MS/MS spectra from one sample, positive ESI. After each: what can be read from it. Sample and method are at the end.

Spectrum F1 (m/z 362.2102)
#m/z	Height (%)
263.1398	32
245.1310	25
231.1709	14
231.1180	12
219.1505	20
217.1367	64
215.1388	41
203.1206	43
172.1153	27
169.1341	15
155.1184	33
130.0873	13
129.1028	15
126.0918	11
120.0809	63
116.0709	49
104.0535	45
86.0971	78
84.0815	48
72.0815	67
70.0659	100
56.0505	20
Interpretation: Ranked ion formulas (unconfirmed): C17H33NO5P+ 0.08. Small ions: 169.1341 C9H17N2O+, 155.1184 C8H15N2O+, 130.0873 C6H12NO2+, 129.1028 C6H13N2O+, 126.0918 C7H12NO+, 120.0809 C8H10N+, 116.0709 C5H10NO2+, 86.0971 C5H12N+, 84.0815 C5H10N+, 72.0815 C4H10N+, 70.0659 C4H8N+. RT 2.5 min.

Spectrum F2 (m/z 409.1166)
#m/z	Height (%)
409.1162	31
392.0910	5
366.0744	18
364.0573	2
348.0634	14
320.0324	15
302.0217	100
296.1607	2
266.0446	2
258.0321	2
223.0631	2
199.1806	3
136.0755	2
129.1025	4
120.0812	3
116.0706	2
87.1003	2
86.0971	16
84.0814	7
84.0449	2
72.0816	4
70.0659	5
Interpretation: Ion C19H22ClN2O6+, likely [M+H]+ of C19H21ClN2O6; structure open. Much of the strong signal is not assigned to this ion. RT 2.6 min.

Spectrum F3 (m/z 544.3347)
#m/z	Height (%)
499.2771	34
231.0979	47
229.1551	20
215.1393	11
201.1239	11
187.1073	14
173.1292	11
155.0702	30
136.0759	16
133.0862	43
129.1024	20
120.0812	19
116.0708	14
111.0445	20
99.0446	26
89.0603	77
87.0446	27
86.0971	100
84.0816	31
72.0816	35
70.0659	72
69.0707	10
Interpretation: Ranked ion formulas (unconfirmed): C25H46N5O8+ 0.09. Losses from the precursor: C2H7N to 499.2771. Small ions: 173.1292 C8H17N2O2+, 136.0759 C8H10NO+, 133.0862 C6H13O3+, 129.1024 C6H13N2O+, 120.0812 C8H10N+, 116.0708 C5H10NO2+, 111.0445 C6H7O2+, 99.0446 C5H7O2+, 89.0603 C4H9O2+, 87.0446 C4H7O2+, 86.0971 C5H12N+, 84.0816 C5H10N+, 72.0816 C4H10N+, 70.0659 C4H8N+. RT 2.6 min.

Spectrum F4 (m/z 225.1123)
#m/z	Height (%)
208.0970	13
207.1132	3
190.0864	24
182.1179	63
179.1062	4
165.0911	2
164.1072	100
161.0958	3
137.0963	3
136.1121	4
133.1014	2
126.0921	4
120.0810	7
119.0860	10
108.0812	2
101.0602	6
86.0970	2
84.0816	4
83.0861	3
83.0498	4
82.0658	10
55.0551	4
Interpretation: The ion is C12H17O4+. Another ion of the same compound would help confirm this. Much of the strong signal is not assigned to this ion. RT 2.6 min.

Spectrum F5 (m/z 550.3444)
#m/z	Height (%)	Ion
533.3190	5	C23H49O13+
239.1503	5	C10H23O6+
195.1235	4
189.1120	5	C9H17O4+
177.1124	16	C8H17O4+
145.0859	12	C7H13O3+
136.0759	3
133.0862	78	C6H13O3+
129.1025	2
116.0706	2
110.0715	2
101.0603	12	C5H9O2+
89.0604	100	C4H9O2+
87.0447	10	C4H7O2+
86.0972	8
84.0812	5
84.0450	3
83.0498	2
72.0815	6
70.0659	10
59.0499	2
57.0343	4	C3H5O+
Interpretation: Best ion formula, uncertain: C23H52NO13+. (p = 0.68). RT 2.6 min.
Ranked candidates for C23H48O13 [M+NH4]+: 0.05 OCCOCCOCCOCCOCCOCC(O)COCCOCCOCCOCCOCCO (in silico); 0.04 OCCOCCOCCOCCOCCOCCOCCOCCOCCOCCOCC(O)CO (in silico); 0.03 OCCOCCOCCOCCOCCOCCOCC(O)COCCOCCOCCOCCO (in silico); 0.88 none of these

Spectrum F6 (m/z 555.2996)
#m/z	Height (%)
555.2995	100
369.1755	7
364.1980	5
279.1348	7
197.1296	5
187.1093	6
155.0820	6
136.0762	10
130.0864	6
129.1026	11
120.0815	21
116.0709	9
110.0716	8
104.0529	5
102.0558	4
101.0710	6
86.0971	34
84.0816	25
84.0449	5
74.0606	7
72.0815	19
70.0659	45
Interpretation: Small ions: 155.0820 C7H11N2O2+, 136.0762 C8H10NO+, 130.0864 C6H12NO2+, 129.1026 C6H13N2O+, 120.0815 C8H10N+, 116.0709 C5H10NO2+, 110.0716 C5H8N3+, 102.0558 C4H8NO2+, 101.0710 C4H9N2O+, 86.0971 C5H12N+, 84.0816 C5H10N+, 84.0449 C4H6NO+, 74.0606 C3H8NO+, 72.0815 C4H10N+, 70.0659 C4H8N+. RT 2.6 min.

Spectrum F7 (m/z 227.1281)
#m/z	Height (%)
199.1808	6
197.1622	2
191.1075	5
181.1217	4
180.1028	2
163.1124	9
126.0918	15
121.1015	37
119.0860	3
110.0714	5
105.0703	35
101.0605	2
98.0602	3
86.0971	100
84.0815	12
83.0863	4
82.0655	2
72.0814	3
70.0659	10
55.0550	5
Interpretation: Small ions: 163.1124 C11H15O+, 121.1015 C9H13+, 110.0714 C5H8N3+, 105.0703 C8H9+, 86.0971 C5H12N+, 84.0815 C5H10N+, 70.0659 C4H8N+. RT 2.6 min.

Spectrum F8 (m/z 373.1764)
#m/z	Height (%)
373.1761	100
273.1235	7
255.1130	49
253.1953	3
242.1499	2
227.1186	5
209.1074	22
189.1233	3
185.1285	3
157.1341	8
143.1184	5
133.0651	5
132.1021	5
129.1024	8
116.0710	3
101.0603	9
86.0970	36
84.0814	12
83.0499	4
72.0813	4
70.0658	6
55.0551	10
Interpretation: Ranked ion formulas (unconfirmed): C20H25N2O5+ 0.90. If right, neutral C20H24N2O5, [M+H]+. Under C20H25N2O5+: main product ions: 273.1235 C15H17N2O3+, 255.1130 C15H15N2O2+, 253.1953 C19H25+, 227.1186 C14H15N2O+, 209.1074 C14H13N2+, 189.1233 C8H17N2O3+, 185.1285 C9H17N2O2+, 157.1341 C8H17N2O+, 143.1184 C7H15N2O+, 133.0651 C9H9O+, 132.1021 C6H14NO2+, 129.1024 C6H13N2O+, 116.0710 C5H10NO2+, 101.0603 C5H9O2+, 86.0970 C5H12N+, 84.0814 C5H10N+, 83.0499 C5H7O+, 72.0813 C4H10N+, 70.0658 C4H8N+, 55.0551 C4H7+. Losses from the precursor: C6H10O4 to 227.1186. RT 2.6 min.

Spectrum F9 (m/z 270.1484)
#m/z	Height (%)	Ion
270.1492	100	precursor
252.1586	1
252.1245	2
247.0245	2
224.1277	1
224.1076	5	C15H14NO+
196.1154	1
180.1032	1
170.0965	57	C12H12N+
125.0425	1
124.0399	3	C6H6NO2+
106.0297	1
105.0709	1
101.0603	16	C5H9O2+
91.0550	2
86.0971	5	C5H12N+
84.0815	6	C5H10N+
83.0500	5	C5H7O+
72.0818	1
70.0659	4	C4H8N+
59.0500	2
55.0551	10	C4H7+
Interpretation: Ion C17H20NO2+, likely [M]+ of C17H20NO2; structure open. (p = 0.76). RT 2.6 min.
Ranked candidates for C17H20NO2 [M]+: 0.09 O=C(O)CCCC[n+]1ccc(Cc2ccccc2)cc1 (in silico); 0.08 O=C(O)CCCC[n+]1cccc(Cc2ccccc2)c1 (in silico); 0.83 none of these

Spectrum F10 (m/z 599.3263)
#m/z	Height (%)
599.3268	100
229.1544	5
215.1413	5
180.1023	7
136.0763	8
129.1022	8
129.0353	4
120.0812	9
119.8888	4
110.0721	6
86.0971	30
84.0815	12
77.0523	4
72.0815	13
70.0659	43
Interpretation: Small ions: 136.0763 C8H10NO+, 120.0812 C8H10N+, 110.0721 C5H8N3+, 86.0971 C5H12N+, 84.0815 C5H10N+, 72.0815 C4H10N+, 70.0659 C4H8N+. RT 2.7 min.

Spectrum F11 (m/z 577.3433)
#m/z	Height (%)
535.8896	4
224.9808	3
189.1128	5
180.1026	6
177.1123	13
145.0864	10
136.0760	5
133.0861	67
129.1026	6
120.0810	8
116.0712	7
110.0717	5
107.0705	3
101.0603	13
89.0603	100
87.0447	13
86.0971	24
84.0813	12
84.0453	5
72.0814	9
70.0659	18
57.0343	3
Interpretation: Small ions: 145.0864 C7H13O3+, 136.0760 C8H10NO+, 133.0861 C6H13O3+, 129.1026 C6H13N2O+, 120.0810 C8H10N+, 116.0712 C5H10NO2+, 110.0717 C5H8N3+, 101.0603 C5H9O2+, 89.0603 C4H9O2+, 87.0447 C4H7O2+, 86.0971 C5H12N+, 84.0813 C5H10N+, 72.0814 C4H10N+, 70.0659 C4H8N+. RT 2.7 min.

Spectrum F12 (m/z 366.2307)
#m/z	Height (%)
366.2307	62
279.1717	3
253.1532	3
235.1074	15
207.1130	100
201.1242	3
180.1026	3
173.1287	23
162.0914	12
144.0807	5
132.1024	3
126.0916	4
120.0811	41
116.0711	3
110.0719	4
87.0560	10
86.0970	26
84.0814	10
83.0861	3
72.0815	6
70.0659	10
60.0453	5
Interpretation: Ranked ion formulas (unconfirmed): C19H33N3O2P+ 0.12. Small ions: 144.0807 C10H10N+, 120.0811 C8H10N+, 87.0560 C3H7N2O+, 86.0970 C5H12N+, 84.0814 C5H10N+, 72.0815 C4H10N+, 70.0659 C4H8N+. RT 2.7 min.

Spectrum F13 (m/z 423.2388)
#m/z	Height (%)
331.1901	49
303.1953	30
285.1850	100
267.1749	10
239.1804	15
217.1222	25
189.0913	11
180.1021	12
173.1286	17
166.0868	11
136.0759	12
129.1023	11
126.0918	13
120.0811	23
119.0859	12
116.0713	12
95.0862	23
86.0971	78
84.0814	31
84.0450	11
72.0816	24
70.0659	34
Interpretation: Ranked ion formulas (unconfirmed): C24H31N4O3+ 0.49. Small ions: 136.0759 C8H10NO+, 129.1023 C6H13N2O+, 126.0918 C7H12NO+, 120.0811 C8H10N+, 119.0859 C9H11+, 116.0713 C5H10NO2+, 95.0862 C7H11+, 86.0971 C5H12N+, 84.0814 C5H10N+, 84.0450 C4H6NO+, 72.0816 C4H10N+, 70.0659 C4H8N+. RT 2.7 min.

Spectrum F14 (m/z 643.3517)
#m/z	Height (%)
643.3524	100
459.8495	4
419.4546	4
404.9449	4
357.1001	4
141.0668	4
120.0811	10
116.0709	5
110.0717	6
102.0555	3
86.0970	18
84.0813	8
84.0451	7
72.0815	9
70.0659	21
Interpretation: Small ions: 141.0668 C6H9N2O2+, 120.0811 C8H10N+, 116.0709 C5H10NO2+, 110.0717 C5H8N3+, 102.0555 C4H8NO2+, 86.0970 C5H12N+, 84.0813 C5H10N+, 84.0451 C4H6NO+, 72.0815 C4H10N+, 70.0659 C4H8N+. RT 2.7 min.

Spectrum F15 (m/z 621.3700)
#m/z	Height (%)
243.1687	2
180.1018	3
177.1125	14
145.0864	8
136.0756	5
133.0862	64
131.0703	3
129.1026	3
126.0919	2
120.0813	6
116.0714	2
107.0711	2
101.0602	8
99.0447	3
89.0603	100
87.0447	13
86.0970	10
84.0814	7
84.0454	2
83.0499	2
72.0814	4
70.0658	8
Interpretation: Small ions: 145.0864 C7H13O3+, 133.0862 C6H13O3+, 120.0813 C8H10N+, 101.0602 C5H9O2+, 89.0603 C4H9O2+, 87.0447 C4H7O2+, 86.0970 C5H12N+, 84.0814 C5H10N+, 70.0658 C4H8N+. RT 2.7 min.

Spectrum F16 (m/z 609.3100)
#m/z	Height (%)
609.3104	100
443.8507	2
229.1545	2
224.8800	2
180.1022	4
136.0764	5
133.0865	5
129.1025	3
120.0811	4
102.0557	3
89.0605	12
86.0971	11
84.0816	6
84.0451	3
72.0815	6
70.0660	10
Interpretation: Small ions: 136.0764 C8H10NO+, 133.0865 C6H13O3+, 129.1025 C6H13N2O+, 120.0811 C8H10N+, 102.0557 C4H8NO2+, 89.0605 C4H9O2+, 86.0971 C5H12N+, 84.0816 C5H10N+, 84.0451 C4H6NO+, 72.0815 C4H10N+, 70.0660 C4H8N+. RT 2.7 min.

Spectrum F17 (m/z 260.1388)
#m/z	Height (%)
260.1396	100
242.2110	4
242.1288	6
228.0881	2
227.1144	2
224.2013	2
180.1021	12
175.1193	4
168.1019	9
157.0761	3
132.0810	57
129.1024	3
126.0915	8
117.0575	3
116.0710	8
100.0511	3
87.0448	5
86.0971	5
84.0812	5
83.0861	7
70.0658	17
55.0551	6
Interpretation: Ranked ion formulas (unconfirmed): C14H18N3O2+ 0.71. If right, neutral C14H17N3O2, [M+H]+. Under C14H18N3O2+: peaks explained: 242.1288 C14H16N3O+, 180.1021 C10H14NO2+, 168.1019 C9H14NO2+, 157.0761 C10H9N2+, 132.0810 C9H10N+, 129.1024 C6H13N2O+, 126.0915 C7H12NO+, 116.0710 C5H10NO2+, 100.0511 C3H6N3O+, 87.0448 C4H7O2+, 86.0971 C5H12N+, 84.0812 C5H10N+, 83.0861 C6H11+, 70.0658 C4H8N+, 55.0551 C4H7+. Losses from the precursor: H2O to 242.1288. RT 2.8 min.

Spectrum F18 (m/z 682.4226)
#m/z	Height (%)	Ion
283.1756	2
239.1492	2
221.1388	2
215.1268	2
189.1123	4
177.1123	21	C8H17O4+
175.0964	1
171.1013	1
145.0859	7	C7H13O3+
133.0862	75	C6H13O3+
131.0702	3
107.0707	2
101.0602	9	C5H9O2+
99.0446	3
89.0603	100	C4H9O2+
87.0447	12	C4H7O2+
86.0970	1
84.0814	1
83.0498	1
73.0655	1
70.0660	1
57.0343	3
Interpretation: Ion C29H64NO16+, likely [M+NH4]+ of C29H60O16; structure open. (p = 0.79). RT 2.8 min.
Ranked candidates for C29H60O16 [M+NH4]+: 0.09 OCCOCCOCCOCCOCCOCCOCCOCC(O)COCCOCCOCCOCCOCCOCCO (in silico); 0.05 COC(O)COCCOCCOCCOCCOCCOCCOCCOCCOCCOCCOCCOCCOCCO; 0.03 OCCOCCOCCOCCOCCOCCOCC(O)CC(O)COCCOCCOCCOCCOCCOCCO (in silico); 0.83 none of these

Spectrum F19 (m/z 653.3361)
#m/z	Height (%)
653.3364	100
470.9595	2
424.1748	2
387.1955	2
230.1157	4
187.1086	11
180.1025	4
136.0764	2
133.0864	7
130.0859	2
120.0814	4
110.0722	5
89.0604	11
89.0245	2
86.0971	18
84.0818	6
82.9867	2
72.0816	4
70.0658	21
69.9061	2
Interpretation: Small ions: 136.0764 C8H10NO+, 133.0864 C6H13O3+, 120.0814 C8H10N+, 89.0604 C4H9O2+, 86.0971 C5H12N+, 72.0816 C4H10N+, 70.0658 C4H8N+. RT 2.8 min.

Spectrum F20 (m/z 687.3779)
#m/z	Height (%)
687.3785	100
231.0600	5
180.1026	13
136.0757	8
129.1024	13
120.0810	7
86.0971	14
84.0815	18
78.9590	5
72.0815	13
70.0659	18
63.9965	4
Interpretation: Small ions: 129.1024 C6H13N2O+, 120.0810 C8H10N+, 86.0971 C5H12N+, 84.0815 C5H10N+, 72.0815 C4H10N+, 70.0659 C4H8N+. RT 2.8 min.

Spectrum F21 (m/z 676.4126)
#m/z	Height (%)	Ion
592.2124	9
330.0417	9
287.1484	8
215.1379	9
180.1020	13	C10H14NO2+
177.1127	24	C8H17O4+
155.0703	20	C8H11O3+
133.0861	67	C6H13O3+
129.1027	12
126.0921	8	C7H12NO+
125.0603	8	C7H9O2+
111.0445	22	C6H7O2+
110.0714	10
99.0446	30	C5H7O2+
89.0604	100	C4H9O2+
87.0447	38	C4H7O2+
86.0971	37	C5H12N+
84.0814	21	C5H10N+
84.0452	12	C4H6NO+
72.0813	10	C4H10N+
70.0659	37	C4H8N+
69.0343	16	C4H5O+
Interpretation: Best ion formula, uncertain: C30H62NO15+. Another ion of the same compound would help confirm this. (p = 0.65). RT 2.8 min.

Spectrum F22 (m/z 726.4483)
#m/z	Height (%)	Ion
283.1748	2
239.1489	2
221.1386	3
215.1278	3
195.1226	2
189.1125	3
177.1124	21	C8H17O4+
175.0966	2
171.1015	2
145.0861	7	C7H13O3+
133.0861	74	C6H13O3+
131.0705	4
127.0756	2
107.0710	2
101.0602	9	C5H9O2+
99.0445	3
89.0603	100	C4H9O2+
87.0447	13	C4H7O2+
83.0496	2
73.0655	2
73.0292	2
57.0343	2
Interpretation: Ion C31H68NO17+, likely [M+NH4]+ of C31H64O17; structure open. Class: Glycerolipids. (p = 0.81). RT 2.8 min.
Ranked candidates for C31H64O17 [M+NH4]+: 0.07 OCCOCCOCCOCCOCCOCCOCCOCC(O)COCCOCCOCCOCCOCCOCCOCCO (in silico); 0.03 OCCOCCOCCOCCOCCOCCOCCOCCOCC(O)COCCOCCOCCOCCOCCOCCO (in silico); 0.90 none of these

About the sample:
Organism or sample type: Homo sapiens
MS platform: Q Exactive
Material: feces
Treatment: anti-inflammatory diet
Extract: methanol-water (1:1)
Method: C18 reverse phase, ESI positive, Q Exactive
Time: visit T1
Clinical group: rheumatoid arthritis
Data set: Pilot Anti-inflammatory Diet in Rheumatoid Arthritis Patients with Active Disease
